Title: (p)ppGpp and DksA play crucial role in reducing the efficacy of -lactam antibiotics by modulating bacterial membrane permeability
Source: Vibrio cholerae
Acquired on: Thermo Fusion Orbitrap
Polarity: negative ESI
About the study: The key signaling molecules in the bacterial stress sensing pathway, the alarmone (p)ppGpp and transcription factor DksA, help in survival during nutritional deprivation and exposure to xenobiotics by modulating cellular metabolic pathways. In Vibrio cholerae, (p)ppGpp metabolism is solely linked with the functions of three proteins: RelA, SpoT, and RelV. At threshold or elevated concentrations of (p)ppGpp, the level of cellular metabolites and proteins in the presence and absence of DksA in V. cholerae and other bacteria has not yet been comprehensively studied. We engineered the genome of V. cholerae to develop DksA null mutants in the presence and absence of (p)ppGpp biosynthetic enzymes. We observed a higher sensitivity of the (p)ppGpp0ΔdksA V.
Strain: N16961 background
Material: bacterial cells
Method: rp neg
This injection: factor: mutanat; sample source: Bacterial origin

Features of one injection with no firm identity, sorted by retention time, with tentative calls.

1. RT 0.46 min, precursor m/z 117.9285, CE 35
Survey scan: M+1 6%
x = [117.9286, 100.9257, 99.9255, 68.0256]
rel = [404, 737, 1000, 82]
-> Likely inorganic or metal-containing ion. A better scan would help confirm this. Confidence 0.78.

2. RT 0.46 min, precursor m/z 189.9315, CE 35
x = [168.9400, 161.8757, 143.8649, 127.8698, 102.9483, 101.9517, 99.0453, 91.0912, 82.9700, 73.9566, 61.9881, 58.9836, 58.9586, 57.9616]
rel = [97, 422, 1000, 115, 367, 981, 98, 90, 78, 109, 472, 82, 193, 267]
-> Likely inorganic or metal-containing ion. Confidence 0.80. The spectrum may be mixed.

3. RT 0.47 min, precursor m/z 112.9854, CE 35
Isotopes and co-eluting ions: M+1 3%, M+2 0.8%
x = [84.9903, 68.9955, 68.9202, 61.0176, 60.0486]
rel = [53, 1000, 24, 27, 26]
label = ["CF3O- (CO lost)", "CF3- (CO2 lost)", "", "", ""]
-> [M-H]- of C2HF3O2; best candidate, uncertain: Trifluoroacetic acid, O=C(O)C(F)(F)F. Confidence 0.51.
Ranked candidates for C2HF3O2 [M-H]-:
- Trifluoroacetic acid, O=C(O)C(F)(F)F, p=0.51
- none of these, p=0.49

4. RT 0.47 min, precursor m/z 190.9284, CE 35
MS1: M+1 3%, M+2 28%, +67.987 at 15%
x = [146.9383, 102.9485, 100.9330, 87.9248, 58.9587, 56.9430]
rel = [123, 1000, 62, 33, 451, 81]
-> Likely inorganic or metal-containing ion. Confidence 0.80.

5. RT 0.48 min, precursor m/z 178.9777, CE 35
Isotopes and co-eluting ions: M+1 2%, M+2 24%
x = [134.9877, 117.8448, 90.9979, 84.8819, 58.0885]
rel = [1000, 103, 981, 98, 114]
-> Likely inorganic or metal-containing ion. A better scan would help confirm this. Confidence 0.78.

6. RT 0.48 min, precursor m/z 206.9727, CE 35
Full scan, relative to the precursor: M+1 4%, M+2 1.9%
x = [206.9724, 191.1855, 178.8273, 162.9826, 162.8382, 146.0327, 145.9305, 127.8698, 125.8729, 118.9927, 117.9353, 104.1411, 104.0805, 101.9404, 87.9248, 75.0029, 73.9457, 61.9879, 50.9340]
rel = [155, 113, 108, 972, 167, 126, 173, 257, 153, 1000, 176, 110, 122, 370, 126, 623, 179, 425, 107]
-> Likely inorganic or metal-containing ion. Confidence 0.80.

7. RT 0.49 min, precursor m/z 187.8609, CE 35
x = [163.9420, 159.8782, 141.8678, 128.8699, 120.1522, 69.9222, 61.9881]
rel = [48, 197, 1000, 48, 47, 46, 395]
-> Likely inorganic or metal-containing ion. A better scan would help confirm this. Confidence 0.78.

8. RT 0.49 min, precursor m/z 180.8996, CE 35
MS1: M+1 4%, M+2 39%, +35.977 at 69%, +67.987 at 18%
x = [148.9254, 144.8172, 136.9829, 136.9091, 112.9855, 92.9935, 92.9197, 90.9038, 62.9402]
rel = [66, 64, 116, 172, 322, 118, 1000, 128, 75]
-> Likely inorganic or metal-containing ion. Confidence 0.80.
